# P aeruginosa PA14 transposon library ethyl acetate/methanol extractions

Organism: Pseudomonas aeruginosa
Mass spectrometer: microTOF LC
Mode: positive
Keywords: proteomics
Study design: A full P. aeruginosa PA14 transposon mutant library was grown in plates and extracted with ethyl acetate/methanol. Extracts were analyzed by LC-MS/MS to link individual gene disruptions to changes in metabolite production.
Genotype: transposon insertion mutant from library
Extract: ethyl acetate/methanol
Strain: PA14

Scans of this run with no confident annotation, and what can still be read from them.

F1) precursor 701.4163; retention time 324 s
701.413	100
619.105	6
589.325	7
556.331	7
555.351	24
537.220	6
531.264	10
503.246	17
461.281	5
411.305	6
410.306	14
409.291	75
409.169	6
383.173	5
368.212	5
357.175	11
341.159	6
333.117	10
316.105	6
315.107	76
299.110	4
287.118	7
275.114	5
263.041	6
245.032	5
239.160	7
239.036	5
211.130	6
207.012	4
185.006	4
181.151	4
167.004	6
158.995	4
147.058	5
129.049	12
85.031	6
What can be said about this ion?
C34H62NaO13+; most likely C34H62O13 as [M+Na]+. No structure assigned. This scan alone may not settle the call.
Possible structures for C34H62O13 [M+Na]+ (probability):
27% CCCCCCCCCC(CC(=O)O)OC(=O)CC(CCCCCCC)OC1OC(C)C(O)C(O)C1OC1OC(C)C(O)C(O)C1O
73% other
Peaks:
211.130 C10H20NaO3+
239.160 C12H24NaO3+
245.032 C9H9O8+
263.041 C9H11O9+
275.114 C12H19O7+
357.175 C14H29O10+
411.305 C22H44NaO5+
555.351 C28H52NaO9+ loss of C6H10O4
701.413 C34H62NaO13+ (precursor)

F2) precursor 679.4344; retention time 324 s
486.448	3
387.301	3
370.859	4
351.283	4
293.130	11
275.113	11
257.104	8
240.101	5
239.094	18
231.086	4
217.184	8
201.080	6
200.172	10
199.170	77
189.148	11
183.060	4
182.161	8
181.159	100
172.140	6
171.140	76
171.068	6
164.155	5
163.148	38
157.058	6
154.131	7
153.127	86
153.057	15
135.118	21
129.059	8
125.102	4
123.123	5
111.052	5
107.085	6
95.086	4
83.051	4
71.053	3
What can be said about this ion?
[M+H]+ of C34H62O13; a weak lead is CCCCCCCCCC(CC(=O)OC(CCCCCCC)CC(=O)O)OC1OC(C)C(O)C(O)C1OC1OC(C)C(O)C(O)C1O or something close to it.
Possible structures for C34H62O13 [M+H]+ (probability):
18% CCCCCCCCCC(CC(=O)OC(CCCCCCC)CC(=O)O)OC1OC(C)C(O)C(O)C1OC1OC(C)C(O)C(O)C1O
14% CCCCCCCCCC(CC(=O)O)OC(=O)CC(CCCCCCC)OC1OC(C)C(O)C(O)C1OC1OC(C)C(O)C(O)C1O
68% other
Peaks:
107.085 C8H11+
135.118 C10H15+
153.127 C10H17O+
163.148 C12H19+
171.140 C10H19O2+
181.159 C12H21O+
189.148 C10H21O3+
199.170 C12H23O2+
231.086 C10H15O6+
239.094 C12H15O5+
257.104 C12H17O6+
275.113 C12H19O7+
293.130 C23H17+

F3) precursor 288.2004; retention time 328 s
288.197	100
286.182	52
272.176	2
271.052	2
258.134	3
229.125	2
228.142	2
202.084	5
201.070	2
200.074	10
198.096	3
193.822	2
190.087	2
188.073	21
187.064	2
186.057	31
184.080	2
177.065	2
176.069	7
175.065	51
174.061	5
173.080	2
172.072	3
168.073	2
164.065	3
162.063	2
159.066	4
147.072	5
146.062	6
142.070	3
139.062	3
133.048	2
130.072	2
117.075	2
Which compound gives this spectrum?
Likely calcium adduct ion: CaC17H30N+.

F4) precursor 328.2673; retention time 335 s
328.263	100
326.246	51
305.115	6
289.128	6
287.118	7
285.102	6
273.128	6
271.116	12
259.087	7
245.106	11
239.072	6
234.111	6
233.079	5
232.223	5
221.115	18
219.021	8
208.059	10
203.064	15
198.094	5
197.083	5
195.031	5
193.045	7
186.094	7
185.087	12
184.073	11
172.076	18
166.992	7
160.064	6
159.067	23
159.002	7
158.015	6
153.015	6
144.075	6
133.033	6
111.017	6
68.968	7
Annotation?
Best ion formula, uncertain: C22H34NO+. This scan alone may not settle the call.

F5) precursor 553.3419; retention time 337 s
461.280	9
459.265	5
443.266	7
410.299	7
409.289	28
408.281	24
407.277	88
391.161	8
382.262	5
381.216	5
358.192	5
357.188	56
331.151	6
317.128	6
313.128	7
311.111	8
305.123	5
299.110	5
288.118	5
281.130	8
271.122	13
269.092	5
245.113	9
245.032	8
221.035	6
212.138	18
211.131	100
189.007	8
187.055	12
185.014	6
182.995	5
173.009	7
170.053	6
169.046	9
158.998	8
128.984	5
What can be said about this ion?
Best ion formula, uncertain: C28H50NaO9+. This scan alone may not settle the call.
Possible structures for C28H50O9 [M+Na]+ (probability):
13% CCCCCCC=CCC(CC(=O)OC(CCCCCCC)CC(=O)O)OC1OC(C)C(O)C(O)C1O
4% CCCCCCCC=CC(CC(=O)O)OC(=O)CC(CCCCCCC)OC1OC(C)C(O)C(O)C1O (in silico)
83% other
Peaks:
128.984 C4HO5+
169.046 C6H10NaO4+
173.009 C6H5O6+
245.032 C9H9O8+
245.113 C13H18NaO3+
311.111 C13H20NaO7+
381.216 C17H33O9+ loss of C11H17Na
407.277 C22H40NaO5+ loss of C6H10O4
409.289 C22H42NaO5+ loss of C6H8O4

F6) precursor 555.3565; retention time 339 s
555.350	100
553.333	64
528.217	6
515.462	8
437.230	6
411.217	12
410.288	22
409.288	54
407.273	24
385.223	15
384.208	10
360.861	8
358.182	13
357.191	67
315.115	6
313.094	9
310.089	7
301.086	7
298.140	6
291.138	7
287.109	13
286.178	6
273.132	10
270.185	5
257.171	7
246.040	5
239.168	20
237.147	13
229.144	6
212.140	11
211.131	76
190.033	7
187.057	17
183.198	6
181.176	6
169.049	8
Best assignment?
[M+Na]+ of C28H52O9; a weak lead is CCCCCCCCCC(CC(=O)O)OC(=O)CC(CCCCCCC)OC1OC(C)C(O)C(O)C1O or something close to it. This scan alone may not settle the call.
Possible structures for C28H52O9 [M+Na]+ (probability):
34% CCCCCCCCCC(CC(=O)O)OC(=O)CC(CCCCCCC)OC1OC(C)C(O)C(O)C1O
11% CCCCCCCCCC(CC(=O)OC(CCCCCCC)CC(=O)O)OC1OC(C)C(O)C(O)C1O
55% other
Peaks:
187.057 C6H12NaO5+
229.144 C12H21O4+
257.171 C12H26NaO4+
407.273 C22H40NaO5+ loss of C6H12O4
409.288 C22H42NaO5+ loss of C6H10O4
555.350 C28H52NaO9+ (precursor)

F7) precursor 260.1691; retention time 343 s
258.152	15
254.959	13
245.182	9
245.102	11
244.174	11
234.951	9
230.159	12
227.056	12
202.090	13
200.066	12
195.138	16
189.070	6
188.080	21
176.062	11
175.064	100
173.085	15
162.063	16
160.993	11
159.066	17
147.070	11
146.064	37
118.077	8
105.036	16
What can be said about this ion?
Likely calcium adduct ion: CaC15H26N+. This scan alone may not settle the call.

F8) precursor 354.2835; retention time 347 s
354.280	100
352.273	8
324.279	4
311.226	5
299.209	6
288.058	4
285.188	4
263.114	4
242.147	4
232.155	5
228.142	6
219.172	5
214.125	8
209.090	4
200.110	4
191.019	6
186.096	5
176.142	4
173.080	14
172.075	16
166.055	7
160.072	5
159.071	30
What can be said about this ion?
Best ion formula, uncertain: C24H36NO+. This scan alone may not settle the call.

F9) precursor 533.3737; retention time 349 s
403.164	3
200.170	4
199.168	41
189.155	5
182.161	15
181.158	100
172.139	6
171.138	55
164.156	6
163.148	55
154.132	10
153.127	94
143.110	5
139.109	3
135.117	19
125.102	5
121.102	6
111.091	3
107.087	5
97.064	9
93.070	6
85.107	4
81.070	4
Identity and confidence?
[M+H]+ of C28H52O9; a weak lead is CCCCCCCCCC(CC(=O)OC(CCCCCCC)CC(=O)O)OC1OC(C)C(O)C(O)C1O or something close to it.
Possible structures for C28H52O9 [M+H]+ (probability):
26% CCCCCCCCCC(CC(=O)OC(CCCCCCC)CC(=O)O)OC1OC(C)C(O)C(O)C1O
18% CCCCCCCCCC(CC(=O)O)OC(=O)CC(CCCCCCC)OC1OC(C)C(O)C(O)C1O
56% other
Peaks:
81.070 C6H9+
93.070 C7H9+
97.064 C6H9O+
107.087 C8H11+
121.102 C9H13+
135.117 C10H15+
153.127 C10H17O+
163.148 C12H19+
171.138 C10H19O2+
181.158 C12H21O+
199.168 C12H23O2+

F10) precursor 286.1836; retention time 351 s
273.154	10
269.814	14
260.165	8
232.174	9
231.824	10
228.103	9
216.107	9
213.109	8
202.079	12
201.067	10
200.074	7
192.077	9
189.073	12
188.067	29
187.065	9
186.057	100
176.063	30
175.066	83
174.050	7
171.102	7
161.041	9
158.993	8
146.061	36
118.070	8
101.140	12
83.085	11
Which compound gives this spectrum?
Best ion formula, uncertain: C18H24NO2+. This scan alone may not settle the call. Some main peaks are unassigned, so the spectrum may be mixed.

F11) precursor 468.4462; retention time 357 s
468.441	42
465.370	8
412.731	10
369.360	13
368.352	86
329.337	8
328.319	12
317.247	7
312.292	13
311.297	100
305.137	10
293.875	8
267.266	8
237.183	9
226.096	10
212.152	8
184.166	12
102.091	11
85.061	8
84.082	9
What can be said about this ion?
[M+H]+ of C29H57NO3; a weak lead is CCCCCCCCCCCCCCCCCC(=O)OCCN1C(C)(C)CC(O)CC1(C)C or something close to it.
Possible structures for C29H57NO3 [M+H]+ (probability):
67% CCCCCCCCCCCCCCCCCC(=O)OCCN1C(C)(C)CC(O)CC1(C)C
33% other
Peaks:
84.082 C5H10N+
102.091 C5H12NO+
237.183 C15H25O2+
267.266 C18H35O+
311.297 C20H39O2+ loss of C9H19NO
312.292 C19H38NO2+ loss of C10H20O
328.319 C20H42NO2+ loss of C9H16O
368.352 C23H46NO2+ loss of C6H12O
468.441 C29H58NO3+ (precursor)

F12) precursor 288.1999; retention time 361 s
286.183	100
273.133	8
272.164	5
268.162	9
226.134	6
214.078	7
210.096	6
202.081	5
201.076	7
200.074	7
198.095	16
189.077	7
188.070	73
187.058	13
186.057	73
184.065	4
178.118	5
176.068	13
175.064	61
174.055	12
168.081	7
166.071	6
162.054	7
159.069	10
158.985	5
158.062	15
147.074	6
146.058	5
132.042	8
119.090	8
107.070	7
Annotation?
Likely calcium adduct ion: CaC17H30N+.

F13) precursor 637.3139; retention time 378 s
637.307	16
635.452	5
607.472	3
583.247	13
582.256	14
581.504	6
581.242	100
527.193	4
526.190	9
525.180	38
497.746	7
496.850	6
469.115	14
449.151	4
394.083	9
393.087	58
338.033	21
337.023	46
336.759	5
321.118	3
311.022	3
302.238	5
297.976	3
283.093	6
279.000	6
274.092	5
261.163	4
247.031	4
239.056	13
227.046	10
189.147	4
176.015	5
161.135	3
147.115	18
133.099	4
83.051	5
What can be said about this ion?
Best ion formula, uncertain: C33H51O8P2+.
Possible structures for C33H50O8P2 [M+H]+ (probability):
47% CC(C)(C)c1ccc(OP2(=O)OCC3(CO2)COP(=O)(Oc2ccc(C(C)(C)C)cc2C(C)(C)C)OC3)c(C(C)(C)C)c1
53% other
Peaks:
83.051 C5H7O+
189.147 C10H21O3+
227.046 C10H12O4P+
393.087 C15H23O8P2+
449.151 C19H31O8P2+ loss of C14H20
469.115 C21H27O8P2+ loss of C12H24
525.180 C25H35O8P2+ loss of C8H16
581.242 C29H43O8P2+ loss of C4H8
637.307 C33H51O8P2+ (precursor)

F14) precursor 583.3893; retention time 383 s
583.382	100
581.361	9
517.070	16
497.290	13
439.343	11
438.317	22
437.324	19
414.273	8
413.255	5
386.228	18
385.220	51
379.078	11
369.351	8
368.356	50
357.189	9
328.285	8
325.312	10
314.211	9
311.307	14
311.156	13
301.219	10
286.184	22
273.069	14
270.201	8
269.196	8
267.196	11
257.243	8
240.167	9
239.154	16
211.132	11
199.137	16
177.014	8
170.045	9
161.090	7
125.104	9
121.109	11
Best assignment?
Best ion formula, uncertain: C30H56NaO9+. This scan alone may not settle the call.

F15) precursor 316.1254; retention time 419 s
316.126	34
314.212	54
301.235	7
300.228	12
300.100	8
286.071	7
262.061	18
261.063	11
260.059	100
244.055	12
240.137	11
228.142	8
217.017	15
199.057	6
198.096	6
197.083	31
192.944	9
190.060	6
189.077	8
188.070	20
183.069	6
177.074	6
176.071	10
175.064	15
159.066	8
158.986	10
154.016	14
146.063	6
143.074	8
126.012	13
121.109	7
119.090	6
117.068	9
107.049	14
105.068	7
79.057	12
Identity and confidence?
[M+H]+ of C17H18ClN3O; a weak lead is Bumetrizole, Cc1cc(-n2nc3ccc(Cl)cc3n2)c(O)c(C(C)(C)C)c1 or something close to it. This scan alone may not settle the call.
Possible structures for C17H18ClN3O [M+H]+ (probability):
36% Bumetrizole, Cc1cc(-n2nc3ccc(Cl)cc3n2)c(O)c(C(C)(C)C)c1
64% other
Peaks:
105.068 C8H9+
107.049 C7H7O+
126.012 C6H5ClN+ loss of C11H14N2O
154.016 C6H5ClN3+ loss of C11H14O
175.064 C7H12ClN2O+ loss of C10H7N
183.069 C9H12ClN2+ loss of C8H7NO
189.077 C8H14ClN2O+ loss of C9H5N
197.083 C10H14ClN2+ loss of C7H5NO
217.017 C11H6ClN2O+ loss of C6H13N
240.137 C16H18NO+ loss of CHClN2
244.055 C14H11ClNO+ loss of C3H8N2
260.059 C13H11ClN3O+ loss of C4H8
286.071 C15H13ClN3O+ loss of C2H6

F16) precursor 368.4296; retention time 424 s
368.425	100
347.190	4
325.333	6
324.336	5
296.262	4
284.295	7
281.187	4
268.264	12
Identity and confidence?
Best ion formula, uncertain: C25H54N+. This scan alone may not settle the call.
